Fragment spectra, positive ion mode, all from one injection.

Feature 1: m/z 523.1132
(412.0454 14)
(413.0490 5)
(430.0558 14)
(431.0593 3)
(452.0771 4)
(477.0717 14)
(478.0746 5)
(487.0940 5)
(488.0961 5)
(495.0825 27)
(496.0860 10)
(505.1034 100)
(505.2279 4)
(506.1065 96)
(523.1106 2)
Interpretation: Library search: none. No confident formula. Precursor loses H2O to 505.1034, C2H4 to 495.0825, C2H6O to 477.0717. It comes off at 51.6 min.

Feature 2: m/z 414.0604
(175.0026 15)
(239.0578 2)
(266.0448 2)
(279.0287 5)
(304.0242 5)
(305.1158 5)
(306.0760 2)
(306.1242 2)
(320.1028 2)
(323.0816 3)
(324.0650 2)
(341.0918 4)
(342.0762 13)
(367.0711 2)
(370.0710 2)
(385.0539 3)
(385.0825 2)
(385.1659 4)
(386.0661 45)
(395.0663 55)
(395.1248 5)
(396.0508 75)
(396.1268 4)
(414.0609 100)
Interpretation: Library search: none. No confident formula. Precursor loses H2O to 396.0508, CO to 386.0661. It comes off at 51.9 min.

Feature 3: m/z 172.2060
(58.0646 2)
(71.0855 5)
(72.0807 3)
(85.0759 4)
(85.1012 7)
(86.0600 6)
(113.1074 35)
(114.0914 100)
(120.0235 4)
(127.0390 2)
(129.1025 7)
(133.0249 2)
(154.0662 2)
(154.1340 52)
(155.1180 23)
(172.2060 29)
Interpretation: Ion formula probably C11H26N+. Much of the strong signal is not assigned to this ion. It comes off at 51.8 min.

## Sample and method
Source given for the study: environmental samples
Acquired on: LTQ Orbitrap Velos Pro
Sample metadata: health: hydraulic fracturing unimpacted; material: stream water; microcosm type: biotic; treatment: DBNPA biocide; setting: East Elk stream; time: day 7
Title: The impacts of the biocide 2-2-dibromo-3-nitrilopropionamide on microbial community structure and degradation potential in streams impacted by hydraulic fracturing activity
